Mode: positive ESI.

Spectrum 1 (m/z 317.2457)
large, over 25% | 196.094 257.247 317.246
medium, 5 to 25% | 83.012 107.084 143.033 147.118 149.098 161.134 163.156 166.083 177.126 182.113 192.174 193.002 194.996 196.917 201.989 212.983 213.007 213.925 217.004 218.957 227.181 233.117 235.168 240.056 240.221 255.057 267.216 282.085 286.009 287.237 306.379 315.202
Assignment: No confident match or formula. Eluted at 46 s.

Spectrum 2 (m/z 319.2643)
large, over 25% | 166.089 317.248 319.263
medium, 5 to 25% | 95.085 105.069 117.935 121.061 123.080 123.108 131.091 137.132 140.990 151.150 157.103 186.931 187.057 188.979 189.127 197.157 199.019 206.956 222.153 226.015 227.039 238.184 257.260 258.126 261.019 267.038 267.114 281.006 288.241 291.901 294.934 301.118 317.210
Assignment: Ion formula probably C21H35O2+. Much of the strong signal is not assigned to this ion. Eluted at 61 s.

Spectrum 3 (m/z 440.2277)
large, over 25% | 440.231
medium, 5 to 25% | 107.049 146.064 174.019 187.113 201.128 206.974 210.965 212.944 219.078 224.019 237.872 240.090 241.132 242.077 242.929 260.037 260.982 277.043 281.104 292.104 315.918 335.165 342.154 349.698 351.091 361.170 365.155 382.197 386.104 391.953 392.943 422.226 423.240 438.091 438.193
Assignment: Ion formula probably C22H34NO8+. A better scan would help confirm this. Eluted at 106 s.

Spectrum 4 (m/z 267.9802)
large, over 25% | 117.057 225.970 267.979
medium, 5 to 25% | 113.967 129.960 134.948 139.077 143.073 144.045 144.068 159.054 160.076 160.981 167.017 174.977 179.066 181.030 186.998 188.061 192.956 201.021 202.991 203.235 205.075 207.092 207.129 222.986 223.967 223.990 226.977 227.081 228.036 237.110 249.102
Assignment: Neutral losses: C2H2O to 225.970, CO2 to 223.990. Eluted at 140 s.

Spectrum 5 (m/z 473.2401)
large, over 25% | 251.196 279.197 [C17H27O3+] 297.207 [C17H29O4+] 298.218
medium, 5 to 25% | 110.070 125.059 147.100 166.867 172.994 [C2H5O9+] 195.100 195.135 196.148 199.154 207.049 [C7H11O7+] 210.884 217.086 [C13H13O3+] 232.979 233.141 234.925 257.145 261.201 263.049 280.195 281.198 282.111 291.103 354.982 358.096 362.145 413.168 414.040
small, up to 5% | 99.080 [C6H11O+] 223.210 281.126 316.951 340.009
Assignment: Ion formula probably C23H37O10+. Eluted at 297 s.

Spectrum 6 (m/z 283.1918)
large, over 25% | 265.181 [C16H25O3+ loss of H2O]
medium, 5 to 25% | 80.948 97.103 111.046 111.124 115.038 121.098 125.060 [C7H9O2+] 136.048 138.989 139.114 149.058 170.020 181.097 203.107 [C13H15O2+ loss of C3H12O2] 207.174 [C14H23O+ loss of C2H4O3] 209.988 219.177 220.189 237.187 [C15H25O2+ loss of CH2O2] 239.062 243.132 266.146 266.184 267.188 283.191 [C16H27O4+ (precursor)]
small, up to 5% | 189.002 237.144 238.189
Assignment: Likely formula C16H26O4 ([M+H]+, ion C16H27O4+). Eluted at 321 s.

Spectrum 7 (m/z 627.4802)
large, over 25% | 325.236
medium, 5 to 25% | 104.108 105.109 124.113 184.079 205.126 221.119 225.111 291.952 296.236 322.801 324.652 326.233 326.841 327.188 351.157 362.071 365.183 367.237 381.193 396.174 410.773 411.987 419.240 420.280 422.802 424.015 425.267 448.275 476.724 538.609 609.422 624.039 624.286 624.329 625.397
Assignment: By mass alone: 124.113 C8H14N+, 104.108 C5H14NO+. Eluted at 497 s.

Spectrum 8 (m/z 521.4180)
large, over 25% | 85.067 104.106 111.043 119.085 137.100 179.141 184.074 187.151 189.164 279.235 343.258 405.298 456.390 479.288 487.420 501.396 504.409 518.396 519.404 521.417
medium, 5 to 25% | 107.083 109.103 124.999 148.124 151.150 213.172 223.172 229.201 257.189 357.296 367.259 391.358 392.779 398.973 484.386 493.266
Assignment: By mass alone: 151.150 C11H19+. Eluted at 595 s.

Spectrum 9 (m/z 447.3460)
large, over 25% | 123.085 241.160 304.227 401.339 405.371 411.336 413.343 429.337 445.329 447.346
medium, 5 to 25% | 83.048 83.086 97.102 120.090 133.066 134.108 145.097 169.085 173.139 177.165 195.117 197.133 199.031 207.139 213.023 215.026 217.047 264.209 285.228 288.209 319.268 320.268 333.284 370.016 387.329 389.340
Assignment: Ion formula probably C28H47O4+. A better scan would help confirm this. Eluted at 601 s.

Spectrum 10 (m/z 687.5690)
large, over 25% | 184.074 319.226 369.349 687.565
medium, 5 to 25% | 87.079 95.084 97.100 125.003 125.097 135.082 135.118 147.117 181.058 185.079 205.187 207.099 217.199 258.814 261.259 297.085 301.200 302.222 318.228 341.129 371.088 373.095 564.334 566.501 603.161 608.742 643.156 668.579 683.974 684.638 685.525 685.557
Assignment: By mass alone: 147.117 C11H15+, 135.118 C10H15+, 135.082 C9H11O+, 125.097 C8H13O+. Eluted at 787 s.

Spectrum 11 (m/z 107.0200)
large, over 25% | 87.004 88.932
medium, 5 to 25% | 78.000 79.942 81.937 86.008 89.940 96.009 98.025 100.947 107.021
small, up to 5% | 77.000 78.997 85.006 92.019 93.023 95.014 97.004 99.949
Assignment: Unknown. Eluted at 901 s.

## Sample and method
Organism or sample type: Homo sapiens
Mass spectrometer: maXis 4G
Preparation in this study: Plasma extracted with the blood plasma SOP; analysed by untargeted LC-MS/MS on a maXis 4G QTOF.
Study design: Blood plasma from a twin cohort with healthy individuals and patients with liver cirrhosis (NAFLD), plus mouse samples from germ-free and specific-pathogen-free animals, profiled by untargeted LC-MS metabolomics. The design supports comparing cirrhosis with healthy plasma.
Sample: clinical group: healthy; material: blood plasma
Project: Nobel twin study blood plasma
Keywords: blood, serum, twins, NAFLD, Cirrhosis
Repository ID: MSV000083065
